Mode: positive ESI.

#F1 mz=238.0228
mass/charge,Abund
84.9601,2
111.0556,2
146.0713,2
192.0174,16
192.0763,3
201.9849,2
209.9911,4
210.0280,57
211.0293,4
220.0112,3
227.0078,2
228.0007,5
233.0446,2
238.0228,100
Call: Mass differences fit CO to 210.0280, CH2O2 to 192.0174. Eluted at 0.3 min.

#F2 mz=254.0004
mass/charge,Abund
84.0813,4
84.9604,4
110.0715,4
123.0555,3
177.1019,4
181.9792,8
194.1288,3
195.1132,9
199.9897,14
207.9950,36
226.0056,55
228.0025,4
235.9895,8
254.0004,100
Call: Mass differences fit H2O to 235.9895, CO to 226.0056, CH2O2 to 207.9950. Eluted at 0.3 min.

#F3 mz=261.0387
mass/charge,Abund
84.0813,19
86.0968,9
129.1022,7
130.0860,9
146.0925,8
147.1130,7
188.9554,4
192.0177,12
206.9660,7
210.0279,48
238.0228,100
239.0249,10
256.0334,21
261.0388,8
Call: Small ions: 84.0813 C5H10N+. Possible markers: 84.0813 (lysine or pipecolate immonium). Eluted at 0.3 min.

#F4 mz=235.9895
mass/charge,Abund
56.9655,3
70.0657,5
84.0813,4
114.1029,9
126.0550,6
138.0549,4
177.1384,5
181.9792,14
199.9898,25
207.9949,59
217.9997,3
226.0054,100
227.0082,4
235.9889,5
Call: Mass differences fit CO to 207.9949. Eluted at 0.3 min.

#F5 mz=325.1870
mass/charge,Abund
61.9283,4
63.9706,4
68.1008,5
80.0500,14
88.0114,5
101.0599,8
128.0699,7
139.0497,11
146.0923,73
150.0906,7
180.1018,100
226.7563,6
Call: Tentative formulas, best first: C15H25N4O4+ (68% of fragment height). Top candidate: [M+H]+ of C15H24N4O4. If C15H25N4O4+: fragment formulas: 180.1018 C10H14NO2+, 146.0923 C5H12N3O2+, 139.0497 C6H7N2O2+, 128.0699 C6H10NO2+, 101.0599 C5H9O2+, 80.0500 C5H6N+. Eluted at 2.5 min.

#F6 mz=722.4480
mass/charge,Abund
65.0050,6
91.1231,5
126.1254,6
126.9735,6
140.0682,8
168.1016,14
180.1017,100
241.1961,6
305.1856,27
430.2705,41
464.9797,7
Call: Tentative formulas, best first: C34H71NNaO9P2+ (77% of fragment height). Eluted at 5.0 min.

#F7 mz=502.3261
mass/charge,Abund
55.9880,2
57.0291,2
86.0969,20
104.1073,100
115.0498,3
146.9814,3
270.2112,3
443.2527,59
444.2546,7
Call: Likely formula C24H50NO6P ([M+Na]+, ion C24H50NNaO6P+). Confidence 1.00. Eluted at 6.4 min.
Peak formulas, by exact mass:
  443.2527 C21H41NaO6P+ (loss of C3H9N)
  104.1073 C5H14NO+
  86.0969 C5H12N+

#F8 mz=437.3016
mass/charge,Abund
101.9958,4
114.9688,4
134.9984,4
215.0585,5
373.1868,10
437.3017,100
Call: Tentative composition C27H42NaO3+. This ion alone may not settle the call. Eluted at 7.2 min.

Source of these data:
Species: Rattus norvegicus
Mass spectrometer: Q Exactive
Study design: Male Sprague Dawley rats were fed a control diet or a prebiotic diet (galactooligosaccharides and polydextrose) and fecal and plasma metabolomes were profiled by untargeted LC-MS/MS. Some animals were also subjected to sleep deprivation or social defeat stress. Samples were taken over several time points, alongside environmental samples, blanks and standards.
Extract: methanol-water methanol-water (1:1)
Time: time point 3
Treatment: control diet
Sleep: ad libitum
Latitude and longitude as deposited: 42.06 N, 87.67 W
Method: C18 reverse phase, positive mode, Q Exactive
Strain: Sprague Dawley
Material: feces
Project: ONR Primary - Stool and Plasma
Keywords: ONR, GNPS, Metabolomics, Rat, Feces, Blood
